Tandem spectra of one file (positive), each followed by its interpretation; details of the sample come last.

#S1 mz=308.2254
164.1093, 1000 [C10H14NO+ loss of C8H16O2]; 192.1408, 855 [C12H18NO+ loss of C6H12O2]; 262.2202, 139 [C17H28NO+ loss of CH2O2]; 293.2157, 127; 193.1443, 126; 290.2188, 119; 288.1971, 110; 178.1236, 94 [C11H16NO+ loss of C7H14O2]; 165.1103, 90; 153.1269, 84 [C10H17O+ loss of C8H13NO2]; 165.0942, 70; 107.0856, 67 [C8H11+]; 125.0949, 64 [C8H13O+ loss of C10H17NO2]; 81.0690, 61 [C6H9+]; 153.0931, 60 [C9H13O2+ loss of C9H17NO]; 79.0558, 57 [C6H7+]; 306.2108, 56; 111.0454, 53 [C6H7O2+ loss of C12H23NO]
ID: Likely formula C18H29NO3 ([M+H]+, ion C18H30NO3+). A better scan would help confirm this. RT 380 s.
Candidates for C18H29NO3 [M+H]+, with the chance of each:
  CCCCCc1ccc(C(=O)CCCCCCCC(=O)O)[nH]1 (in silico), p=0.11
  something else, p=0.89

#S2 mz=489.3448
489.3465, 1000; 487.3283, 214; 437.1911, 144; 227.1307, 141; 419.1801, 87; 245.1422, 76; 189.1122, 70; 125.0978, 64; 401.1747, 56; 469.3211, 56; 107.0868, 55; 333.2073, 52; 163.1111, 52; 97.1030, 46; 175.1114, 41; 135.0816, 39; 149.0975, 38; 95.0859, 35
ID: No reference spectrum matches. Formula: undetermined. Fragments with one fitting formula: 107.0868 C8H11+, 97.1030 C7H13+. RT 399 s.

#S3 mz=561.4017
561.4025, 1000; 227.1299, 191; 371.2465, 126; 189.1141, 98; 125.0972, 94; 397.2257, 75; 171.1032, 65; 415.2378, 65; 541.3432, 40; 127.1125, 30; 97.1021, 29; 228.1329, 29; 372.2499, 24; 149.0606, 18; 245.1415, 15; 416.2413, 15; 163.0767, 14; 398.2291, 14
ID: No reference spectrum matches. Formula: undetermined. Fragments with one fitting formula: 97.1021 C7H13+. RT 423 s.

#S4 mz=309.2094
193.1243, 1000 [C12H17O2+ loss of C6H12O2]; 123.0449, 121 [C7H7O2+ loss of C11H22O2]; 194.1279, 107; 179.1090, 52 [C11H15O2+ loss of C7H14O2]
ID: Likely formula C18H28O4 ([M+H]+, ion C18H29O4+). RT 385 s.

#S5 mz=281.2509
95.0859, 1000 [C7H11+ loss of C11H22O2]; 109.1019, 861 [C8H13+ loss of C10H20O2]; 81.0707, 815 [C6H9+]; 147.1188, 709 [C11H15+ loss of C7H18O2]; 133.1027, 687 [C10H13+ loss of C8H20O2]; 83.0860, 588 [C6H11+ loss of C12H22O2]; 105.0705, 547 [C8H9+ loss of C10H24O2]; 107.0867, 532 [C8H11+ loss of C10H22O2]; 119.0863, 509 [C9H11+ loss of C9H22O2]; 97.1015, 488 [C7H13+ loss of C11H20O2]; 91.0555, 435 [C7H7+ loss of C11H26O2]; 121.1031, 412 [C9H13+ loss of C9H20O2]; 93.0702, 406 [C7H9+ loss of C11H24O2]; 149.1341, 314 [C11H17+ loss of C7H16O2]; 137.0985, 303; 69.0711, 302 [C5H9+]; 135.1185, 296 [C10H15+ loss of C8H18O2]; 161.1348, 276
ID: Ion formula probably C18H33O2+. RT 404 s.

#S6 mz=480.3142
339.2935, 1000 [C21H39O3+ loss of C2H8NO4P]; 340.2967, 261; 477.2880, 205; 477.3145, 185; 478.2950, 113; 95.0865, 108 [C7H11+]; 109.1022, 100 [C8H13+]; 107.0880, 90; 480.3096, 90 [C23H47NO7P+ precursor]; 125.0982, 90 [C8H13O+]; 135.1167, 86 [C10H15+]; 121.1028, 77 [C9H13+]; 308.2962, 75 [C20H38NO+ loss of C3H9O6P]; 81.0706, 72 [C6H9+]; 341.3027, 59; 151.1120, 54 [C10H15O+]; 83.0873, 53 [C6H11+]; 135.0809, 50 [C9H11O+]
ID: The ion is C23H47NO7P+. Likely class: Glycerophospholipids. A better scan would help confirm this. RT 394 s.

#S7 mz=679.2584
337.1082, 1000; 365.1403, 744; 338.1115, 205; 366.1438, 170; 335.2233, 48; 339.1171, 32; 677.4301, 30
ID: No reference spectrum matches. Ranked ion formulas (unconfirmed): C33H43O15+, score 0.45. RT 397 s.

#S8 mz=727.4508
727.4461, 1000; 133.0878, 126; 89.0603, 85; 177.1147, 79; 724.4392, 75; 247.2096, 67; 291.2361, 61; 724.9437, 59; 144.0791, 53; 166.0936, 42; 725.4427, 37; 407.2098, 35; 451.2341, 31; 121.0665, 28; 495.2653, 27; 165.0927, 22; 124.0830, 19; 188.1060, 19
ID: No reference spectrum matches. Formula: undetermined. Fragments with one fitting formula: 89.0603 C4H9O2+. Possible markers: 89.0603 (polyethylene glycol unit). RT 418 s.

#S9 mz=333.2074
149.0611, 1000 [C9H9O2+ loss of C9H21NaO2]; 105.0342, 232 [C7H5O+]; 150.0645, 113; 333.2036, 67 [C18H30NaO4+ precursor]; 106.0383, 42; 215.0243, 33; 95.0859, 31
ID: Ion formula probably C18H30NaO4+. This ion alone may not settle the call. RT 382 s.

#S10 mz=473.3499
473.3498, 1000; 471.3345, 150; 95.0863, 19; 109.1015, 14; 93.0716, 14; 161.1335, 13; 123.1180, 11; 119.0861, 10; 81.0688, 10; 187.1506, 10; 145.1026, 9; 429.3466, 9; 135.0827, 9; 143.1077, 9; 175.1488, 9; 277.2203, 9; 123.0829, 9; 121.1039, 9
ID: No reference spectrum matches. Formula: undetermined. Fragments with one fitting formula: 123.1180 C9H15+, 95.0863 C7H11+, 93.0716 C7H9+. RT 415 s.

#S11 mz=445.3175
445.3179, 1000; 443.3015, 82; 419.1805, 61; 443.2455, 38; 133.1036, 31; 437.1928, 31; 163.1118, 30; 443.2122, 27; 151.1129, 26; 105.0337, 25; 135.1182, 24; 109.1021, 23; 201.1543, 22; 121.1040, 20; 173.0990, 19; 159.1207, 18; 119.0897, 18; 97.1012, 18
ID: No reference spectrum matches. Formula: undetermined. Fragments with one fitting formula: 135.1182 C10H15+, 109.1021 C8H13+, 97.1012 C7H13+. RT 398 s.

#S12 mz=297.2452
169.1237, 1000 [C10H17O2+ loss of C8H16O]; 183.1396, 872 [C11H19O2+ loss of C7H14O]; 95.0862, 571 [C7H11+]; 81.0704, 392 [C6H9+]; 109.1019, 358 [C8H13+ loss of C10H20O3]; 169.1605, 282 [C11H21O+ loss of C7H12O2]; 155.1449, 268 [C10H19O+ loss of C8H14O2]; 93.0702, 196 [C7H9+]; 135.1176, 178 [C10H15+ loss of C8H18O3]; 251.2389, 171 [C17H31O+ loss of CH2O2]; 107.0859, 156 [C8H11+ loss of C10H22O3]; 121.1022, 148 [C9H13+ loss of C9H20O3]; 67.0553, 130 [C5H7+]; 184.1436, 107; 91.0550, 101 [C7H7+]; 170.1270, 97; 79.0547, 95 [C6H7+]; 279.2358, 88
ID: The ion is C18H33O3+. A better scan would help confirm this. RT 424 s.

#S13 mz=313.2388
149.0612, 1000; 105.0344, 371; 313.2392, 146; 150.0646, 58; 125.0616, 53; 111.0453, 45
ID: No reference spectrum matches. Ranked ion formulas (unconfirmed): C18H33O4+, score 0.67. Top candidate: [M+H]+ of C18H32O4. If C18H33O4+: peaks explained: 149.0612 C9H9O2+, 125.0616 C7H9O2+, 111.0453 C6H7O2+, 105.0344 C7H5O+. RT 393 s.

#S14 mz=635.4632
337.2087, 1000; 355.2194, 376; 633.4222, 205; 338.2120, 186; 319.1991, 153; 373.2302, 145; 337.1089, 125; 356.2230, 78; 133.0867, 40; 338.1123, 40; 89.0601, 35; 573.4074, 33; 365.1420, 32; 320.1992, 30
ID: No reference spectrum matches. Ranked ion formulas (unconfirmed): C36H63N2O7+, score 0.51. Top candidate: [M+H]+ of C36H62N2O7. If C36H63N2O7+: assigned ions: 373.2302 C18H33N2O6+, 355.2194 C18H31N2O5+. RT 415 s.

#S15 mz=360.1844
105.0343, 1000 [C7H5O+]; 163.0772, 995 [C10H11O2+ loss of C10H15NO3]; 215.0246, 109; 164.0802, 89; 106.0378, 79; 197.0138, 53; 179.0032, 31
ID: [M+NH4]+ of C20H22O5; best candidate, uncertain: Di(propylene glycol) dibenzoate, CC(COCC(C)OC(=O)c1ccccc1)OC(=O)c1ccccc1. Likely class: Benzene and substituted derivatives. RT 406 s.
Candidates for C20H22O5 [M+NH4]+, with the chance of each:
  Di(propylene glycol) dibenzoate, CC(COCC(C)OC(=O)c1ccccc1)OC(=O)c1ccccc1, p=0.62
  2-(2-benzoyloxypropoxy)propyl benzoate, CC(COC(=O)c1ccccc1)OCC(C)OC(=O)c1ccccc1, p=0.14
  2-(1-benzoyloxypropan-2-yloxy)propyl benzoate, CC(COC(=O)c1ccccc1)OC(C)COC(=O)c1ccccc1, p=0.06
  3-(3-benzoyloxypropoxy)propyl benzoate, O=C(OCCCOCCCOC(=O)c1ccccc1)c1ccccc1, p=0.04
  something else, p=0.14

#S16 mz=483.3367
429.3048, 1000 [C27H41O4+ loss of 3 H2O]; 447.3174, 933; 419.3188, 399 [C26H43O4+ loss of CH2O2 + H2O]; 465.3247, 380 [C27H45O6+ loss of H2O]; 481.3151, 353; 401.3078, 343 [C26H41O3+ loss of CH6O4]; 430.3097, 321; 125.0978, 286 [C8H13O+]; 448.3181, 273; 481.2883, 262; 411.2960, 211; 123.0816, 202 [C8H11O+]; 189.1134, 171 [C9H17O4+]; 153.0940, 157; 163.0767, 156 [C10H11O2+]; 466.3307, 152; 480.3045, 151; 402.3147, 125
ID: Ion formula probably C27H47O7+. A better scan would help confirm this. RT 381 s.

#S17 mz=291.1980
165.0926, 1000 [C10H13O2+ loss of C8H14O]; 193.1239, 167 [C12H17O2+ loss of C6H10O]; 179.1437, 102 [C12H19O+ loss of C6H8O2]; 166.0966, 96; 149.0981, 82 [C10H13O+ loss of C8H14O2]; 107.0862, 81 [C8H11+ loss of C10H16O3]; 109.1017, 75 [C8H13+ loss of C10H14O3]; 179.1073, 65 [C11H15O2+ loss of C7H12O]; 151.1124, 65 [C10H15O+ loss of C8H12O2]; 79.0556, 62 [C6H7+]; 95.0505, 55 [C6H7O+ loss of C12H20O2]; 95.0841, 53 [C7H11+ loss of C11H16O3]; 93.0701, 52 [C7H9+ loss of C11H18O3]; 105.0703, 45 [C8H9+ loss of C10H18O3]; 91.0536, 44 [C7H7+]; 173.0537, 43; 81.0332, 41 [C5H5O+]; 131.0848, 40 [C10H11+ loss of C8H16O3]
ID: Ion formula probably C18H27O3+. RT 387 s.

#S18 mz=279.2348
169.1239, 1000 [C10H17O2+ loss of C8H14]; 81.0709, 762 [C6H9+ loss of C12H22O2]; 95.0855, 703 [C7H11+ loss of C11H20O2]; 109.1022, 490 [C8H13+ loss of C10H18O2]; 149.0241, 429; 67.0551, 292 [C5H7+]; 93.0696, 252 [C7H9+ loss of C11H22O2]; 121.1017, 243 [C9H13+ loss of C9H18O2]; 135.1186, 219 [C10H15+ loss of C8H16O2]; 107.0875, 214 [C8H11+ loss of C10H20O2]; 119.0864, 187 [C9H11+ loss of C9H20O2]; 79.0562, 186 [C6H7+]; 279.2350, 177 [C18H31O2+ precursor]; 149.1344, 156 [C11H17+ loss of C7H14O2]; 105.0709, 152 [C8H9+ loss of C10H22O2]; 83.0861, 146 [C6H11+ loss of C12H20O2]; 91.0533, 144 [C7H7+ loss of C11H24O2]; 123.1173, 144 [C9H15+ loss of C9H16O2]
ID: Ion formula probably C18H31O2+. A better scan would help confirm this. RT 422 s.

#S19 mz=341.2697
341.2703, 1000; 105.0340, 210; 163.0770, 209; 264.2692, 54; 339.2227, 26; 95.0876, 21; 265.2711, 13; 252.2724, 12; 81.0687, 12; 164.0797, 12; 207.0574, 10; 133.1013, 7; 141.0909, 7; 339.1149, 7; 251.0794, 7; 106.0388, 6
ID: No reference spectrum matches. Ranked ion formulas (unconfirmed): C20H37O4+, score 0.70. Top candidate: [M+H]+ of C20H36O4. If C20H37O4+: fragment formulas: 163.0770 C10H11O2+, 105.0340 C7H5O+, 95.0876 C7H11+, 81.0687 C6H9+. RT 423 s.

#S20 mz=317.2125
149.0611, 1000 [C9H9O2+ loss of C9H21NaO]; 105.0347, 456 [C7H5O+]; 150.0644, 113
ID: Ion formula probably C18H30NaO3+. This ion alone may not settle the call. RT 413 s.

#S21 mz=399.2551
163.0775, 1000 [C10H11O2+]; 105.0344, 627 [C7H5O+]; 98.9853, 73 [H4O4P+]; 119.0867, 61 [C9H11+]; 101.0963, 60 [C6H13O+]; 399.2564, 53; 164.0811, 52; 143.0132, 51; 199.0736, 49; 337.2118, 48 [C16H34O5P+ loss of C2H6O2]; 121.1010, 46 [C9H13+]; 93.0721, 41; 81.0692, 40 [C6H9+]; 379.3201, 38; 95.0862, 34; 109.1014, 34; 133.1037, 34; 83.0873, 33
ID: [M+H]+ of C18H39O7P; best candidate, uncertain: Tri(butoxyethyl)phosphate, CCCCOCCOP(=O)(OCCOCCCC)OCCOCCCC. A better scan would help confirm this. RT 410 s.
Candidates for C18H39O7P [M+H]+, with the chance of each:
  Tri(butoxyethyl)phosphate, CCCCOCCOP(=O)(OCCOCCCC)OCCOCCCC, p=0.69
  tris[1-(2-methylpropoxy)ethyl] phosphate, CC(C)COC(C)OP(=O)(OC(C)OCC(C)C)OC(C)OCC(C)C, p=0.03
  tris[2-(2-methylpropoxy)ethyl] phosphate, CC(C)COCCOP(=O)(OCCOCC(C)C)OCCOCC(C)C, p=0.03
  something else, p=0.25

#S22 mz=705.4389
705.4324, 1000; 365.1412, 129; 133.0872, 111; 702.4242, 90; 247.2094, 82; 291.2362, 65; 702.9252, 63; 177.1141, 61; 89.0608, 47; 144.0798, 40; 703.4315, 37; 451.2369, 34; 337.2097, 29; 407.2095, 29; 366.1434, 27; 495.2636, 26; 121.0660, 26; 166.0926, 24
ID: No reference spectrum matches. Formula: undetermined. Fragments with one fitting formula: 89.0608 C4H9O2+. Possible markers: 89.0608 (polyethylene glycol unit). RT 418 s.

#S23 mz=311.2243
149.0610, 1000 [C9H9O2+ loss of C9H22O2]; 105.0348, 379 [C7H5O+]; 293.2142, 371 [C18H29O3+ loss of H2O]; 107.0857, 131 [C8H11+]; 95.0859, 118 [C7H11+]; 121.1028, 94 [C9H13+ loss of C9H18O4]; 192.1403, 88; 294.2150, 88; 109.1023, 86 [C8H13+]; 247.0838, 76; 109.0674, 73; 195.1393, 72 [C12H19O2+ loss of C6H12O2]; 193.1442, 68 [C9H21O4+ loss of C9H10]; 141.1277, 65 [C9H17O+ loss of C9H14O3]; 81.0700, 65 [C6H9+]; 145.1036, 65; 119.0872, 64 [C9H11+ loss of C9H20O4]; 83.0857, 64 [C6H11+]
ID: Likely formula C18H30O4 ([M+H]+, ion C18H31O4+). RT 379 s.

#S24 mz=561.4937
561.4938, 1000 [C36H65O4+ precursor]; 307.2656, 126 [C20H35O2+]; 543.4839, 122 [C36H63O3+ loss of H2O]; 321.2829, 95 [C21H37O2+]; 405.3786, 95; 463.3832, 91 [C29H51O4+ loss of C7H14]; 419.3922, 90 [C28H51O2+ loss of C8H14O2]; 95.0863, 88 [C7H11+]; 109.1017, 84 [C8H13+]; 559.3851, 82; 227.1297, 77 [C12H19O4+]; 293.2488, 73 [C19H33O2+]; 449.3688, 60; 125.0973, 56 [C8H13O+]; 544.4863, 54; 165.1662, 52; 123.1166, 52 [C9H15+]; 135.1182, 49 [C10H15+]
ID: Ion formula probably C36H65O4+. A better scan would help confirm this. RT 405 s.

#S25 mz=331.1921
149.0613, 1000 [C9H9O2+ loss of C9H19NaO2]; 105.0337, 289 [C7H5O+]; 331.1913, 234 [C18H28NaO4+ precursor]; 150.0645, 111
ID: [M+Na]+ of C18H28O4; best candidate, uncertain: 2-(2-heptoxyethoxy)ethyl benzoate, CCCCCCCOCCOCCOC(=O)c1ccccc1. RT 387 s.
Candidates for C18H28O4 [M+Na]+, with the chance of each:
  2-(2-heptoxyethoxy)ethyl benzoate, CCCCCCCOCCOCCOC(=O)c1ccccc1, p=0.57
  something else, p=0.43

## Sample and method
Organism: Homo sapiens
Acquired on: maXis
Preparation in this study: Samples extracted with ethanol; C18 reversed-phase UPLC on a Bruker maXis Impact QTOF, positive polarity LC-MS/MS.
Clinical group: healthy late preterm infant
Material: oral cavity swab
Method: C18 RP-UPLC maXis Impact positive mode
